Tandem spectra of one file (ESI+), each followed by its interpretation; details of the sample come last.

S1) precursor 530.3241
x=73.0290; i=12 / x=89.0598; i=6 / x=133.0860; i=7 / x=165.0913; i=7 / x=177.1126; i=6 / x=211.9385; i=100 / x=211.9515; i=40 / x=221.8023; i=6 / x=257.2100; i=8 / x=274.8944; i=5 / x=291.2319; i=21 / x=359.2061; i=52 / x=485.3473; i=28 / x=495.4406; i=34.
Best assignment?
By mass alone: 165.0913 C10H13O2+, 133.0860 C6H13O3+, 89.0598 C4H9O2+. No formula scored well. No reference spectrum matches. RT 1485 s.

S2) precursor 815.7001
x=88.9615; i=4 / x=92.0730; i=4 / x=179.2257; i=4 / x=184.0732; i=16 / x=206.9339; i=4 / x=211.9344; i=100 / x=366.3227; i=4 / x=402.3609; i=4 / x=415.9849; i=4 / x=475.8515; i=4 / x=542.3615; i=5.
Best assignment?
Best ion formula, uncertain: C47H96N2O6P+. A better scan would help confirm this. Much of the strong signal is not assigned to this ion. RT 1531 s.

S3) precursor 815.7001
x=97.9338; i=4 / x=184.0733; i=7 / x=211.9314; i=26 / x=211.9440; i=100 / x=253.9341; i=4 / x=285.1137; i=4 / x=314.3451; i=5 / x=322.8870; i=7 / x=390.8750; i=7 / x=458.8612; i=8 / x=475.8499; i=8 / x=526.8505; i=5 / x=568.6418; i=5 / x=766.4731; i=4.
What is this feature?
Best ion formula, uncertain: C47H96N2O6P+. A better scan would help confirm this. Much of the strong signal is not assigned to this ion. RT 1617 s.

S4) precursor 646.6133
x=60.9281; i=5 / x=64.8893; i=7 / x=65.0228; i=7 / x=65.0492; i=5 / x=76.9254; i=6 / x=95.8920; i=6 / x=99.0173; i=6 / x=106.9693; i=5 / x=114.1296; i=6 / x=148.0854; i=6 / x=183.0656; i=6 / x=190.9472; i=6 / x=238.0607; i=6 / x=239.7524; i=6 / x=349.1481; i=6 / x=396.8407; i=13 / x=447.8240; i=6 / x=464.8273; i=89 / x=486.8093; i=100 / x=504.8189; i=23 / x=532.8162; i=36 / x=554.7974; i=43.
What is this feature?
Likely inorganic or metal-containing ion. Estimated probability 0.80. RT 1519 s.

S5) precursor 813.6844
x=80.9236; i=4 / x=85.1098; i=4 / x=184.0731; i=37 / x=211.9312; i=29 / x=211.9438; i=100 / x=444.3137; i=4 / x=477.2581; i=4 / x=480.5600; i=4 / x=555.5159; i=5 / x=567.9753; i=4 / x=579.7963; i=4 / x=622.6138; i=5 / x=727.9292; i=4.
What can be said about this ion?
Best ion formula, uncertain: C47H94N2O6P+. Much of the strong signal is not assigned to this ion. RT 1480 s.

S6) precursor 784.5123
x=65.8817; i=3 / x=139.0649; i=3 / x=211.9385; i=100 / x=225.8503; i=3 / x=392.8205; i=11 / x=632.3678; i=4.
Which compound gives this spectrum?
Best ion formula, uncertain: C42H75NO10P+. Much of the strong signal is not assigned to this ion. RT 1742 s.

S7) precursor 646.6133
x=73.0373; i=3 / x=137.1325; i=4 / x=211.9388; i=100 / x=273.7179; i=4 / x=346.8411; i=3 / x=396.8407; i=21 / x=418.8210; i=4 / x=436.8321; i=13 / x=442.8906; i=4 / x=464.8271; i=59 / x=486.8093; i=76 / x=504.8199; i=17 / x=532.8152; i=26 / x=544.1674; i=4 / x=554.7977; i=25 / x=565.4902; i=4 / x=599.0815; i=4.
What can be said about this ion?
Likely inorganic or metal-containing ion. Estimated probability 0.80. RT 1551 s.

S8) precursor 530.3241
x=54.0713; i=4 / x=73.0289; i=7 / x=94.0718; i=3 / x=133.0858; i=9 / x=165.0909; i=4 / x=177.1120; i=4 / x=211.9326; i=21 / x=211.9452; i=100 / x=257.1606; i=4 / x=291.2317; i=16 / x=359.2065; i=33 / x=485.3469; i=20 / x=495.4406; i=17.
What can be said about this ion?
By mass alone: 133.0858 C6H13O3+, 73.0289 C3H5O2+. No formula scored well. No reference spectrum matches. RT 1618 s.

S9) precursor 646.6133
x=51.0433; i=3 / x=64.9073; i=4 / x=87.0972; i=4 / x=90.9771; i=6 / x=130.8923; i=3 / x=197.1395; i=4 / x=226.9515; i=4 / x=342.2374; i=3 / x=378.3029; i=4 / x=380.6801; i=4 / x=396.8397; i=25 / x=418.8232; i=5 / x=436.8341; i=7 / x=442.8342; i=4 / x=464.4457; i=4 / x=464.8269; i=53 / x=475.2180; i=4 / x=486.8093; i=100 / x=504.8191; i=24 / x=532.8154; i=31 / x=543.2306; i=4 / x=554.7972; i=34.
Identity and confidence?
Likely inorganic or metal-containing ion. Estimated probability 0.80. RT 1587 s.

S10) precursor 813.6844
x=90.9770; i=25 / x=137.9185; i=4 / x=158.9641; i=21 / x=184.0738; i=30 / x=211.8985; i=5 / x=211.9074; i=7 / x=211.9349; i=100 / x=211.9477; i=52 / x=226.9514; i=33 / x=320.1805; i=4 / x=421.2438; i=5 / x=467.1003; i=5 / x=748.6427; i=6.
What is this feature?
Best ion formula, uncertain: C47H94N2O6P+. Much of the strong signal is not assigned to this ion. RT 1626 s.

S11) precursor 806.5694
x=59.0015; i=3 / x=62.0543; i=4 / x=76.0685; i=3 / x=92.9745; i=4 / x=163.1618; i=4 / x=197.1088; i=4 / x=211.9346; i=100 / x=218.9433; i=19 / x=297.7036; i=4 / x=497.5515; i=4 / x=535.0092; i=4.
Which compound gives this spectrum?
Best ion formula, uncertain: C46H81NO8P+. Much of the strong signal is not assigned to this ion. RT 1654 s.

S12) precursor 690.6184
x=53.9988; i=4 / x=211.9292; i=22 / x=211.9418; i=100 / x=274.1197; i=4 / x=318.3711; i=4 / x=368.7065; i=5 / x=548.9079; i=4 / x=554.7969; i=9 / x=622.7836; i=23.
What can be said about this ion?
Likely inorganic or metal-containing ion. Estimated probability 0.65. RT 1605 s.

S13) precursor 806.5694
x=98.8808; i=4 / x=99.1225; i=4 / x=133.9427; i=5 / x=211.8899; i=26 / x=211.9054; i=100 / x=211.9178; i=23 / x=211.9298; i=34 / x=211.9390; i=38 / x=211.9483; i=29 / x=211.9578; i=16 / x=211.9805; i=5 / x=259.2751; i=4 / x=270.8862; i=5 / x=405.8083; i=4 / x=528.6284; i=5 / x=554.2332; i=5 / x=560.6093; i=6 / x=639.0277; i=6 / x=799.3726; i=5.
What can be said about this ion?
Best ion formula, uncertain: C46H81NO8P+. Much of the strong signal is not assigned to this ion. RT 1472 s.

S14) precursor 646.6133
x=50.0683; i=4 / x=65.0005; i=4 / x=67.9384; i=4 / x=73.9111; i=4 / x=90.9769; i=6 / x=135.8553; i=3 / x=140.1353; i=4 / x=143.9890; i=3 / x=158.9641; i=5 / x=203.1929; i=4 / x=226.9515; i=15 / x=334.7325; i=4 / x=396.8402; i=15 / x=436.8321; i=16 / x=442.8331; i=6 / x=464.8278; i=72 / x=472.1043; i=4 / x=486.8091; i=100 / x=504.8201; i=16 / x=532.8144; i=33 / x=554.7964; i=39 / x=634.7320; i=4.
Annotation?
Likely inorganic or metal-containing ion. Estimated probability 0.80. RT 1623 s.

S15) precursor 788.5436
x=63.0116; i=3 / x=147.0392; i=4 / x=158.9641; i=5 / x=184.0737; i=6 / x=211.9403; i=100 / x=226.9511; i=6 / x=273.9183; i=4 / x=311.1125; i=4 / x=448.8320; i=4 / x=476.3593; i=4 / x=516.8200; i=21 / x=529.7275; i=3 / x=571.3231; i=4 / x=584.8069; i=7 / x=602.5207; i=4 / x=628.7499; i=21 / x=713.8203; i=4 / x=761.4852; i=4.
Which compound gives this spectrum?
Best ion formula, uncertain: C42H79NO10P+. This spectrum alone may not be enough to confirm it. Much of the strong signal is not assigned to this ion. RT 1619 s.

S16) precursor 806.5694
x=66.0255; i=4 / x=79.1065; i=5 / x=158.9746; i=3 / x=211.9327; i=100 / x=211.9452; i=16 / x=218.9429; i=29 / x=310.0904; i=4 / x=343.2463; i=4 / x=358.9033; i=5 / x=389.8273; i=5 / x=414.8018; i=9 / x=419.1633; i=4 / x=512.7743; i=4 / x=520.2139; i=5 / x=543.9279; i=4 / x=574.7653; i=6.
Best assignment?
Best ion formula, uncertain: C46H81NO8P+. Much of the strong signal is not assigned to this ion. RT 1798 s.

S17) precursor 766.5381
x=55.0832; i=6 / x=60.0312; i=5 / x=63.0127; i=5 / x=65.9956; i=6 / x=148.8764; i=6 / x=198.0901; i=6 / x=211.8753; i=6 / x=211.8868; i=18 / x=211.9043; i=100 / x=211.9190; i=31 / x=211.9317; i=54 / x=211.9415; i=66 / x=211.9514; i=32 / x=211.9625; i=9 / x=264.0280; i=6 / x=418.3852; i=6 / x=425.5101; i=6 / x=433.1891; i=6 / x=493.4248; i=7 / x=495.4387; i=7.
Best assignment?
Best ion formula, uncertain: C43H77NO8P+. Much of the strong signal is not assigned to this ion. RT 1475 s.

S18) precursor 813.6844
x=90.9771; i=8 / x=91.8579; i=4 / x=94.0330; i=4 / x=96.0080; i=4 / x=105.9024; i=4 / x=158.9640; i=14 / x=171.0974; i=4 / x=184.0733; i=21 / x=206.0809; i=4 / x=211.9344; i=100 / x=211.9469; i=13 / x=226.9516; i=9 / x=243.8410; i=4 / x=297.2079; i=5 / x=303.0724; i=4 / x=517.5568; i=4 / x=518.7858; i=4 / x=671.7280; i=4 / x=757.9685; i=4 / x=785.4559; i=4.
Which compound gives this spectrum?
Best ion formula, uncertain: C47H94N2O6P+. Much of the strong signal is not assigned to this ion. RT 1602 s.

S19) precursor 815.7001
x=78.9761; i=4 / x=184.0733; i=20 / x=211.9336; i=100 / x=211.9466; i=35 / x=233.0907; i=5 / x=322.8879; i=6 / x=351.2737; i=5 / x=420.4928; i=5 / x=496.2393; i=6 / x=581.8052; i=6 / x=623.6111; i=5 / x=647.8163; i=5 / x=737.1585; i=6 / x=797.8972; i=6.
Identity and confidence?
Best ion formula, uncertain: C47H96N2O6P+. Much of the strong signal is not assigned to this ion. RT 1556 s.

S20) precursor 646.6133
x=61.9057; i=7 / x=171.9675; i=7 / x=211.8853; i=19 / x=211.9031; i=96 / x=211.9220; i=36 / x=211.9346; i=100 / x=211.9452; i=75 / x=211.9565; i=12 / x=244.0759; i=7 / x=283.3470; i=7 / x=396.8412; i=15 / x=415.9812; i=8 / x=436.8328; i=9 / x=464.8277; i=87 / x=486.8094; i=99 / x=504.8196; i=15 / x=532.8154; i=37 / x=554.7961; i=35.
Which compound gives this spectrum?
Likely inorganic or metal-containing ion. Estimated probability 0.80. RT 1494 s.

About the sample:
Organism: Saccharomyces cerevisiae
Mass spectrometer: Q Exactive
Material: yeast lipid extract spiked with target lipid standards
Method: LC-MS PRM, Q Exactive HF, C18 reverse phase
Title: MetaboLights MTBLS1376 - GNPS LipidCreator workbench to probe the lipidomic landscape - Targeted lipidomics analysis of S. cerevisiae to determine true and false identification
